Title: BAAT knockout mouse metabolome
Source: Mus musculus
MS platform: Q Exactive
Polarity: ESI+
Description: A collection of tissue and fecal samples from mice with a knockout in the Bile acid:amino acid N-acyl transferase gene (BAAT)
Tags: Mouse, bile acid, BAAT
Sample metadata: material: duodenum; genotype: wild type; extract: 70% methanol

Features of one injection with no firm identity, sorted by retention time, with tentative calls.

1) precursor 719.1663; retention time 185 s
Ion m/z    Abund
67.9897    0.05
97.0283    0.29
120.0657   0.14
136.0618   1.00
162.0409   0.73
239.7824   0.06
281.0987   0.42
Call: Best ion formula, uncertain: C24H32N8O16P+.
Structure candidates for C24H31N8O16P [M+H]+, most likely first: CC(O)C(NC(=O)Nc1ncnc2c1ncn2C1OC(COP(=O)(O)OCC2OC(n3ccc(=O)[nH]c3=O)C(O)C2O)C(O)C1O)C(=O)O, p=0.42; not listed, p=0.58
Peaks: m/z 97.0283 C5H5O2+; m/z 120.0657 C4H10NO3+; m/z 136.0618 C5H6N5+; m/z 162.0409 C6H4N5O+

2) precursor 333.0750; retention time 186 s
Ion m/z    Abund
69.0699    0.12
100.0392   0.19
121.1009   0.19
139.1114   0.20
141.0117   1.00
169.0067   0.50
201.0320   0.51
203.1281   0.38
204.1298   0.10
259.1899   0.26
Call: C12H17N2O7S+; most likely C12H16N2O7S as [M+H]+. No structure assigned. Class: Pyrimidine nucleosides.
Structure candidates for C12H16N2O7S [M+H]+, most likely first: COC(=O)Cc1cn(C2OC(CO)C(O)C2O)c(=S)[nH]c1=O, p=0.39; CC(=O)OCc1cn(C2OC(CO)C(O)C2O)c(=S)[nH]c1=O, p=0.08; COC(=O)Cc1cn(C2OC(CO)C(O)C2O)c(=O)[nH]c1=S, p=0.06; COC(C=O)c1cn(C2OC(CO)C(O)C2O)c(=S)[nH]c1=O, p=0.06; not listed, p=0.41
Peaks: m/z 69.0699 C5H9+; m/z 100.0392 C4H6NO2+; m/z 121.1009 C9H13+; m/z 139.1114 C9H15O+; m/z 141.0117 C5H5N2OS+; m/z 169.0067 C6H5N2O2S+; m/z 201.0320 C7H9N2O3S+

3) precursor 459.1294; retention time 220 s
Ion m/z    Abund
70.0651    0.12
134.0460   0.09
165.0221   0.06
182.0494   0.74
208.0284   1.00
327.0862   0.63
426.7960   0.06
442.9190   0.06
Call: [M+H]+ of C16H22N6O8S, probably CSc1nc(NC(=O)NC(C(=O)O)C(C)O)c2ncn(C3OC(CO)C(O)C3O)c2n1.
Structure candidates for C16H22N6O8S [M+H]+, most likely first: CSc1nc(NC(=O)NC(C(=O)O)C(C)O)c2ncn(C3OC(CO)C(O)C3O)c2n1, p=0.73; not listed, p=0.27
Peaks: m/z 70.0651 C4H8N+; m/z 134.0460 C5H4N5+; m/z 182.0494 C6H8N5S+; m/z 208.0284 C7H6N5OS+; m/z 327.0862 C11H15N6O4S+ (piece *n1cnc2c(NC(=O)NC(C(=O)O)C(C)O)nc(SC)nc21)

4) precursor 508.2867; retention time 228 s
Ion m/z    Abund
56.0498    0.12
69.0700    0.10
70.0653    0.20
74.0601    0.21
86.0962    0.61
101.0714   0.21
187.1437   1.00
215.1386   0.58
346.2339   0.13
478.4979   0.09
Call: Mass differences fit C6H10O5 to 346.2339. Low-mass fragments fit 101.0714 C4H9N2O+, 86.0962 C5H12N+, 74.0601 C3H8NO+, 70.0653 C4H8N+, 69.0700 C5H9+, 56.0498 C3H6N+. Often a marker: 86.0962 (leucine or isoleucine immonium), 70.0653 (proline immonium); isomers are possible. Formula candidates: C22H42N3O10+, score 0.12. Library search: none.

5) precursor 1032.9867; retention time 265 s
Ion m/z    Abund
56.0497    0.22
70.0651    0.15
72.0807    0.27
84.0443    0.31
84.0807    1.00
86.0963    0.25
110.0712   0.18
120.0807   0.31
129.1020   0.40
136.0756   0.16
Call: Low-mass fragments fit 136.0756 C8H10NO+, 129.1020 C6H13N2O+, 120.0807 C8H10N+, 110.0712 C5H8N3+, 86.0963 C5H12N+, 84.0807 C5H10N+, 84.0443 C4H6NO+, 72.0807 C4H10N+, 70.0651 C4H8N+, 56.0497 C3H6N+. Often a marker: 136.0756 (tyrosine immonium), 120.0807 (phenylalanine immonium), 110.0712 (histidine immonium); isomers are possible. No confident formula. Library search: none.

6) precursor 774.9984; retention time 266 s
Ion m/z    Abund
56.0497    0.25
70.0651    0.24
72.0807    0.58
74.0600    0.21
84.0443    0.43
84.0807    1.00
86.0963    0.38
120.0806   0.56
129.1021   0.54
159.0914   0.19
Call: Low-mass fragments fit 159.0914 C10H11N2+, 129.1021 C6H13N2O+, 120.0806 C8H10N+, 86.0963 C5H12N+, 84.0807 C5H10N+, 84.0443 C4H6NO+, 74.0600 C3H8NO+, 72.0807 C4H10N+, 70.0651 C4H8N+, 56.0497 C3H6N+. Often a marker: 159.0914 (tryptophan immonium), 120.0806 (phenylalanine immonium), 86.0963 (leucine or isoleucine immonium); isomers are possible. No confident formula. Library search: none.

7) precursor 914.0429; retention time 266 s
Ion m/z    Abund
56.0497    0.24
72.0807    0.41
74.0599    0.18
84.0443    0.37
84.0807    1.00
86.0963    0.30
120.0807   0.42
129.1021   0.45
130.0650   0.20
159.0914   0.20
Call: Low-mass fragments fit 159.0914 C10H11N2+, 130.0650 C9H8N+, 129.1021 C6H13N2O+, 120.0807 C8H10N+, 86.0963 C5H12N+, 84.0807 C5H10N+, 84.0443 C4H6NO+, 74.0599 C3H8NO+, 72.0807 C4H10N+, 56.0497 C3H6N+. Often a marker: 159.0914 (tryptophan immonium), 130.0650 (indole methylene), 120.0807 (phenylalanine immonium); isomers are possible. No confident formula. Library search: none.

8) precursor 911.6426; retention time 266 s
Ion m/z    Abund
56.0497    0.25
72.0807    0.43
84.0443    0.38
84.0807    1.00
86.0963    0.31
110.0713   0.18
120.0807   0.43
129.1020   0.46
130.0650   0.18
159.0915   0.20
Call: Low-mass fragments fit 159.0915 C10H11N2+, 130.0650 C9H8N+, 129.1020 C6H13N2O+, 120.0807 C8H10N+, 110.0713 C5H8N3+, 86.0963 C5H12N+, 84.0807 C5H10N+, 84.0443 C4H6NO+, 72.0807 C4H10N+, 56.0497 C3H6N+. Often a marker: 159.0915 (tryptophan immonium), 130.0650 (indole methylene), 120.0807 (phenylalanine immonium); isomers are possible. No confident formula. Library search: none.

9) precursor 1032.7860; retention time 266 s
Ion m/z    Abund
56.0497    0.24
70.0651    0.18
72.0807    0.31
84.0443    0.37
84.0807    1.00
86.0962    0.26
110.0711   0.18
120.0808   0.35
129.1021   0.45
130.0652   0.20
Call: Low-mass fragments fit 130.0652 C9H8N+, 129.1021 C6H13N2O+, 120.0808 C8H10N+, 110.0711 C5H8N3+, 86.0962 C5H12N+, 84.0807 C5H10N+, 84.0443 C4H6NO+, 72.0807 C4H10N+, 70.0651 C4H8N+, 56.0497 C3H6N+. Often a marker: 130.0652 (indole methylene), 120.0808 (phenylalanine immonium), 110.0711 (histidine immonium); isomers are possible. No confident formula. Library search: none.

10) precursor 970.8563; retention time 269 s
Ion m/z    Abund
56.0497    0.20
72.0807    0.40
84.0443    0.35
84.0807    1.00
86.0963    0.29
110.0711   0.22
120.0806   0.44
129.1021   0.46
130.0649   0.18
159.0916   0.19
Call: Low-mass fragments fit 159.0916 C10H11N2+, 130.0649 C9H8N+, 129.1021 C6H13N2O+, 120.0806 C8H10N+, 110.0711 C5H8N3+, 86.0963 C5H12N+, 84.0807 C5H10N+, 84.0443 C4H6NO+, 72.0807 C4H10N+, 56.0497 C3H6N+. Often a marker: 159.0916 (tryptophan immonium), 130.0649 (indole methylene), 120.0806 (phenylalanine immonium); isomers are possible. No confident formula. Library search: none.

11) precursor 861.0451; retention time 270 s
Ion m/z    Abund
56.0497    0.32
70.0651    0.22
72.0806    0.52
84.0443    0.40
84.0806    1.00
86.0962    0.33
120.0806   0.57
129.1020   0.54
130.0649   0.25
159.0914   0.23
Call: Low-mass fragments fit 159.0914 C10H11N2+, 130.0649 C9H8N+, 129.1020 C6H13N2O+, 120.0806 C8H10N+, 86.0962 C5H12N+, 84.0806 C5H10N+, 84.0443 C4H6NO+, 72.0806 C4H10N+, 70.0651 C4H8N+, 56.0497 C3H6N+. Often a marker: 159.0914 (tryptophan immonium), 130.0649 (indole methylene), 120.0806 (phenylalanine immonium); isomers are possible. No confident formula. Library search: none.

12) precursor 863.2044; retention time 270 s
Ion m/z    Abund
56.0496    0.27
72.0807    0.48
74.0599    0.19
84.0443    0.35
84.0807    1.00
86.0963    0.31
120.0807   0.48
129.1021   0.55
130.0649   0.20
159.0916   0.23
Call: Low-mass fragments fit 159.0916 C10H11N2+, 130.0649 C9H8N+, 129.1021 C6H13N2O+, 120.0807 C8H10N+, 86.0963 C5H12N+, 84.0807 C5H10N+, 84.0443 C4H6NO+, 74.0599 C3H8NO+, 72.0807 C4H10N+, 56.0496 C3H6N+. Often a marker: 159.0916 (tryptophan immonium), 130.0649 (indole methylene), 120.0807 (phenylalanine immonium); isomers are possible. No confident formula. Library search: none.

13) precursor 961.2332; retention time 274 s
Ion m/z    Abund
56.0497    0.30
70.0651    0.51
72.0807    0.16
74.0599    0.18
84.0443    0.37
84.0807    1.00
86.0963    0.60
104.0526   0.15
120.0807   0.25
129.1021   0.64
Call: Low-mass fragments fit 129.1021 C6H13N2O+, 120.0807 C8H10N+, 86.0963 C5H12N+, 84.0807 C5H10N+, 84.0443 C4H6NO+, 74.0599 C3H8NO+, 72.0807 C4H10N+, 70.0651 C4H8N+, 56.0497 C3H6N+. Often a marker: 120.0807 (phenylalanine immonium), 86.0963 (leucine or isoleucine immonium), 84.0807 (lysine or pipecolate immonium); isomers are possible. No confident formula. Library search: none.

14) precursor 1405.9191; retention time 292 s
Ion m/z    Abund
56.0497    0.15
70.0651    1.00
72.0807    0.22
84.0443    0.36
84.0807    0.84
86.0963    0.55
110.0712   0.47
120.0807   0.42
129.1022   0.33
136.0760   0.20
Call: Low-mass fragments fit 136.0760 C8H10NO+, 129.1022 C6H13N2O+, 120.0807 C8H10N+, 110.0712 C5H8N3+, 86.0963 C5H12N+, 84.0807 C5H10N+, 84.0443 C4H6NO+, 72.0807 C4H10N+, 70.0651 C4H8N+, 56.0497 C3H6N+. Often a marker: 136.0760 (tyrosine immonium), 120.0807 (phenylalanine immonium), 110.0712 (histidine immonium); isomers are possible. No confident formula. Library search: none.

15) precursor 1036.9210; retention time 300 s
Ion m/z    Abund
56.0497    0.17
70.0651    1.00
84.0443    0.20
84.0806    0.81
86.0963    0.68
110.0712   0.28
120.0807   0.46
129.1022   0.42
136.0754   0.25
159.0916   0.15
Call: Low-mass fragments fit 159.0916 C10H11N2+, 136.0754 C8H10NO+, 129.1022 C6H13N2O+, 120.0807 C8H10N+, 110.0712 C5H8N3+, 86.0963 C5H12N+, 84.0806 C5H10N+, 84.0443 C4H6NO+, 70.0651 C4H8N+, 56.0497 C3H6N+. Often a marker: 159.0916 (tryptophan immonium), 136.0754 (tyrosine immonium), 120.0807 (phenylalanine immonium); isomers are possible. No confident formula. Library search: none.

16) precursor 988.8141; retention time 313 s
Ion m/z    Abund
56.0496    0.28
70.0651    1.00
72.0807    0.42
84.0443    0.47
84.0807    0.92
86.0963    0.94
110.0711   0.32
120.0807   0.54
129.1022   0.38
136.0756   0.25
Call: Low-mass fragments fit 136.0756 C8H10NO+, 129.1022 C6H13N2O+, 120.0807 C8H10N+, 110.0711 C5H8N3+, 86.0963 C5H12N+, 84.0807 C5H10N+, 84.0443 C4H6NO+, 72.0807 C4H10N+, 70.0651 C4H8N+, 56.0496 C3H6N+. Often a marker: 136.0756 (tyrosine immonium), 120.0807 (phenylalanine immonium), 110.0711 (histidine immonium); isomers are possible. No confident formula. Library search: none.

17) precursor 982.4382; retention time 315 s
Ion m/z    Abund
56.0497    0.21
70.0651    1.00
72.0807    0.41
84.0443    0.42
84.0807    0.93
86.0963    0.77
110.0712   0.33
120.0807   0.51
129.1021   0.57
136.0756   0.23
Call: Low-mass fragments fit 136.0756 C8H10NO+, 129.1021 C6H13N2O+, 120.0807 C8H10N+, 110.0712 C5H8N3+, 86.0963 C5H12N+, 84.0807 C5H10N+, 84.0443 C4H6NO+, 72.0807 C4H10N+, 70.0651 C4H8N+, 56.0497 C3H6N+. Often a marker: 136.0756 (tyrosine immonium), 120.0807 (phenylalanine immonium), 110.0712 (histidine immonium); isomers are possible. No confident formula. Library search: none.

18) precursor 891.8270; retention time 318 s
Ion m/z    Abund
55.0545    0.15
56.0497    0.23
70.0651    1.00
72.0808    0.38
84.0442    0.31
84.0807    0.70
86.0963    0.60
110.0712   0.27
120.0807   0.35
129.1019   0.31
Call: Low-mass fragments fit 129.1019 C6H13N2O+, 120.0807 C8H10N+, 110.0712 C5H8N3+, 86.0963 C5H12N+, 84.0807 C5H10N+, 84.0442 C4H6NO+, 72.0808 C4H10N+, 70.0651 C4H8N+, 56.0497 C3H6N+, 55.0545 C4H7+. Often a marker: 120.0807 (phenylalanine immonium), 110.0712 (histidine immonium), 86.0963 (leucine or isoleucine immonium); isomers are possible. No confident formula. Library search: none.

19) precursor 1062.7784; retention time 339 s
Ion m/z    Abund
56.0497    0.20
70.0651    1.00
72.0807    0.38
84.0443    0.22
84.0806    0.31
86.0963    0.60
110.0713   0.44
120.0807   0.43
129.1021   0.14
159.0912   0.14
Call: Low-mass fragments fit 159.0912 C10H11N2+, 129.1021 C6H13N2O+, 120.0807 C8H10N+, 110.0713 C5H8N3+, 86.0963 C5H12N+, 84.0806 C5H10N+, 84.0443 C4H6NO+, 72.0807 C4H10N+, 70.0651 C4H8N+, 56.0497 C3H6N+. Often a marker: 120.0807 (phenylalanine immonium), 110.0713 (histidine immonium), 86.0963 (leucine or isoleucine immonium); isomers are possible. No confident formula. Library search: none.
